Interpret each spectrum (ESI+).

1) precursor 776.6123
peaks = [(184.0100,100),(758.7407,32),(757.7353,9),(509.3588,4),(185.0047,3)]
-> Ion formula probably C43H87NO8P+. A better scan would help confirm this. RT = 22.8 min

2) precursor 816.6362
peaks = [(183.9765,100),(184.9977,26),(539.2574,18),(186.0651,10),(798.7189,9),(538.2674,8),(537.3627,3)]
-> Ion formula probably C46H89NO8P+. The selected precursor is its M+2 isotope peak. RT = 22.9 min

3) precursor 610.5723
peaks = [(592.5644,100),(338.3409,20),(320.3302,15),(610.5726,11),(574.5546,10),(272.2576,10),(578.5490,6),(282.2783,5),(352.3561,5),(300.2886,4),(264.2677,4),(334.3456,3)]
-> Ion formula probably C38H76NO4+. RT = 22.7 min.
Assigned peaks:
- 610.5726 C38H76NO4+ (precursor)
- 592.5644 C38H74NO3+
- 578.5490 C37H72NO3+
- 574.5546 C38H72NO2+
- 352.3561 C23H46NO+
- 338.3409 C22H44NO+
- 320.3302 C22H42N+
- 300.2886 C18H38NO2+
- 282.2783 C18H36NO+
- 272.2576 C16H34NO2+

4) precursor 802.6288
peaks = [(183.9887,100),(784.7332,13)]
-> Ion formula probably C45H89NO8P+. RT = 22.7 min

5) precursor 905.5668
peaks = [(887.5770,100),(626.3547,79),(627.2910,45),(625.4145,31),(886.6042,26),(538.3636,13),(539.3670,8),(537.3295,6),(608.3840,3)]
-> Ion formula probably C55H75N4O7+. The selected precursor is its M+2 isotope peak. RT = 22.8 min

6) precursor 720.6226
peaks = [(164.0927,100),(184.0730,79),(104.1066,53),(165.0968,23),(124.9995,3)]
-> Ion formula probably C41H87NO6P+. Class: Glycerophospholipids. RT = 22.8 min.
Assigned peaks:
- 184.0730 C5H15NO4P+
- 104.1066 C5H14NO+

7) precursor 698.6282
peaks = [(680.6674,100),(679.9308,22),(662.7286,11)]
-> Composition C42H84NO6+; not identified further. A better scan would help confirm this. Much of the strong signal is not assigned to this ion. RT = 22.8 min

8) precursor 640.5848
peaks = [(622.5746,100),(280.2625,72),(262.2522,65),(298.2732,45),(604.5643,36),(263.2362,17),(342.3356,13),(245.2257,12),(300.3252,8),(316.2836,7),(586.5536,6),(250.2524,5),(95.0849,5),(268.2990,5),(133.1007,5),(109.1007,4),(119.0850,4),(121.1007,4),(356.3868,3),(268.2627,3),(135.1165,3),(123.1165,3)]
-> Tentatively the lipid Cer 39:1;O4 (C39H77NO5, [M+H]+). RT = 22.8 min.
Assigned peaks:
- 622.5746 C39H76NO4+
- 604.5643 C39H74NO3+
- 586.5536 C39H72NO2+
- 342.3356 C21H44NO2+
- 316.2836 C18H38NO3+
- 300.3252 C19H42NO+
- 298.2732 C18H36NO2+
- 280.2625 C18H34NO+
- 268.2990 C18H38N+
- 263.2362 C18H31O+
- 262.2522 C18H32N+
- 250.2524 C17H32N+
- 245.2257 C18H29+
- 133.1007 C10H13+
- 121.1007 C9H13+
- 119.0850 C9H11+
- 109.1007 C8H13+
- 95.0849 C7H11+

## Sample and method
Source given for the study: soil microbial community
Instrument: LTQ Orbitrap Velos Pro
Preparation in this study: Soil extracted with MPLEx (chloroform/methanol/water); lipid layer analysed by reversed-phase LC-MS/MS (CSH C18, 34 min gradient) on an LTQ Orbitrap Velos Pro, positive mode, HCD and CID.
Run details: method: LC-MS/MS positive mode, reversed-phase lipidomics; treatment: dry soil, no rewetting; time: 0 min after wet-up; material: arid grassland soil
Project: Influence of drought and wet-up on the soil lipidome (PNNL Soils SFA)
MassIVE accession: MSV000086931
